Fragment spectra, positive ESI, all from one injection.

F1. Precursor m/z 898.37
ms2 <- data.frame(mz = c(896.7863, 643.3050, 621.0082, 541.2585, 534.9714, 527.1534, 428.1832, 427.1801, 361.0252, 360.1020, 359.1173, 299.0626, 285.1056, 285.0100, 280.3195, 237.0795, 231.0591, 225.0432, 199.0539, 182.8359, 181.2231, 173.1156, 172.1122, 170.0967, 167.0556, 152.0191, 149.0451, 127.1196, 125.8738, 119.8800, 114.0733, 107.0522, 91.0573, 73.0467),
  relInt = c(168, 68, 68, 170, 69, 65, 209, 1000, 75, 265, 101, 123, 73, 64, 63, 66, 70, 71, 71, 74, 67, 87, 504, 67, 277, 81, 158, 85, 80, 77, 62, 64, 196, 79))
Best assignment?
No confident formula. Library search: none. Retention time: 634 s.

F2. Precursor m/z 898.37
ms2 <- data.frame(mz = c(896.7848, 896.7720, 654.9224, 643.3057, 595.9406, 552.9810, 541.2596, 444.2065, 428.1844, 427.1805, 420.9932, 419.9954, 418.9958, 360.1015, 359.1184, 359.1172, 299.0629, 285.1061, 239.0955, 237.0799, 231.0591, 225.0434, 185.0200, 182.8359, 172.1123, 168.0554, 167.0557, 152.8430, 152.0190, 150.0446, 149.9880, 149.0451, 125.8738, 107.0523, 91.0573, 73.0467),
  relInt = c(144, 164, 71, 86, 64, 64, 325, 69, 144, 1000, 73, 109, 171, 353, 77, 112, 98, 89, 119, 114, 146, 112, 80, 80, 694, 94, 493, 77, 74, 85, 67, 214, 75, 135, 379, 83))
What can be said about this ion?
No confident formula. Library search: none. Retention time: 628 s.

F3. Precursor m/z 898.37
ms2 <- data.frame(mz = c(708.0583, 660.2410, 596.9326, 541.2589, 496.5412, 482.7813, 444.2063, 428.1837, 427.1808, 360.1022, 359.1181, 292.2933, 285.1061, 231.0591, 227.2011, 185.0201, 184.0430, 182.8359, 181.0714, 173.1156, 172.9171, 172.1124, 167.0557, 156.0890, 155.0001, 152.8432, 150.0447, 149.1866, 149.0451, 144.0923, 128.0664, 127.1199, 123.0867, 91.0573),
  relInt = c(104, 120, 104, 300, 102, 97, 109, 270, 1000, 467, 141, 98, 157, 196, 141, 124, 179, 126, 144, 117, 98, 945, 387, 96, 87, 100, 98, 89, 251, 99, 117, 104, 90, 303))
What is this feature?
No confident formula. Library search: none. Retention time: 639 s.

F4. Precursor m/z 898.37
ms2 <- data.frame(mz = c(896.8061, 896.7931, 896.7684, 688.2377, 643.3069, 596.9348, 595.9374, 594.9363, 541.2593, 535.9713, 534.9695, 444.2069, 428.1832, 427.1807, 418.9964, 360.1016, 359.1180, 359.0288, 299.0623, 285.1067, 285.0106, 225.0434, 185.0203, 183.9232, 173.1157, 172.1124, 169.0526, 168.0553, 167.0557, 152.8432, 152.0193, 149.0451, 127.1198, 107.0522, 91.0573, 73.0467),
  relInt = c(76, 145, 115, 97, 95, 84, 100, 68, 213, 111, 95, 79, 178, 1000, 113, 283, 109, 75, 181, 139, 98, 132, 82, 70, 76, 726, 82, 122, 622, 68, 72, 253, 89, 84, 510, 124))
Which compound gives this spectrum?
No confident formula. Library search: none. Retention time: 632 s.

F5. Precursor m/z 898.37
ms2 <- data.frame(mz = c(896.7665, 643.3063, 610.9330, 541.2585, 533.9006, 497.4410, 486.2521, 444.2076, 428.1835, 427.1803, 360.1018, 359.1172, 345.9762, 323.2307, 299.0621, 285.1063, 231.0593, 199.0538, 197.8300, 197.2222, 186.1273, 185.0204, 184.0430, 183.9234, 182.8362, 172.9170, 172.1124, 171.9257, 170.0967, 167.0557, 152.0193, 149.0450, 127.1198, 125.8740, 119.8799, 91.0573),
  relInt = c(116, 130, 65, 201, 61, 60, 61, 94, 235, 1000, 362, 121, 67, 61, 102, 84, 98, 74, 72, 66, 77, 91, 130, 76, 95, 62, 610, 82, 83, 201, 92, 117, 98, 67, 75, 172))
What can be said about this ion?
No confident formula. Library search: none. Retention time: 637 s.

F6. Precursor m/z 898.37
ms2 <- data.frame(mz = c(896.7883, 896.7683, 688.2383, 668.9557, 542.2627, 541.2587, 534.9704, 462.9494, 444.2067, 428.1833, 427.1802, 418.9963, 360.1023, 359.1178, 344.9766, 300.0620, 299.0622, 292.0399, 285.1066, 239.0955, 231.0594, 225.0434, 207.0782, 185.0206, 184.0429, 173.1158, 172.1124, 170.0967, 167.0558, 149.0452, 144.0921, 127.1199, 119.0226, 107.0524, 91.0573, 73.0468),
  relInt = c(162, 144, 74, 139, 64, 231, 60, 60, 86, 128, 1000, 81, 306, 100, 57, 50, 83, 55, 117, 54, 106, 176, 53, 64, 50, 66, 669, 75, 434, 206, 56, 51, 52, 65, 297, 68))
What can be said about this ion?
No confident formula. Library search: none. Retention time: 630 s.

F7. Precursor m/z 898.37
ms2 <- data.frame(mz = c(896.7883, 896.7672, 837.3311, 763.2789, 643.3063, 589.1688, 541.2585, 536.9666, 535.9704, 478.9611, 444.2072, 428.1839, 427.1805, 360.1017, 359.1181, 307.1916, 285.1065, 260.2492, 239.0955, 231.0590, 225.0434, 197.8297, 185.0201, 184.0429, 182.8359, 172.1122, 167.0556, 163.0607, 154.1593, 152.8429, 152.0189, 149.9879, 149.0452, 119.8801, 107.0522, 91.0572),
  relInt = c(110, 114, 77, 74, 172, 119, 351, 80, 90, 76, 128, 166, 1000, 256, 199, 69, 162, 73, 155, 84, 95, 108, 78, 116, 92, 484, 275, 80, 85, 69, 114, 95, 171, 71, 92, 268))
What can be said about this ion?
No confident formula. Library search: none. Retention time: 641 s.

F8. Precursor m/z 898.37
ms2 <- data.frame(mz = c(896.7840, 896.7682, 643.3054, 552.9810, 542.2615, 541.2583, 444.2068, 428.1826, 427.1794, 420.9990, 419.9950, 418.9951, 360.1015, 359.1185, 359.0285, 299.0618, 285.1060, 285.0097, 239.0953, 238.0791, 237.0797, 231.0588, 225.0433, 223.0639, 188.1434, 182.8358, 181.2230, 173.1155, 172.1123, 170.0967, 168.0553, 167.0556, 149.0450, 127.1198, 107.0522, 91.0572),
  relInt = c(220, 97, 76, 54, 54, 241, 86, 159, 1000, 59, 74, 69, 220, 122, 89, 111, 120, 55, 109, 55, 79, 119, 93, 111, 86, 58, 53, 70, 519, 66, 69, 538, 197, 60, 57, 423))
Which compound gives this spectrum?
No confident formula. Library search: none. Retention time: 626 s.

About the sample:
Organism: Cyanobacteria
Acquired on: LTQ Orbitrap Elite
Preparation in this study: LTQ Orbitrap Elite, high-resolution Orbitrap readout; targeted and DDA MS2 and MS3 with HCD and CID fragmentation.
Sample: material: toronamide; run type: standard; method: MS2 CID and HCD, 240K resolution
Dataset: Toronamide high-resolution MS2 and MS3
MassIVE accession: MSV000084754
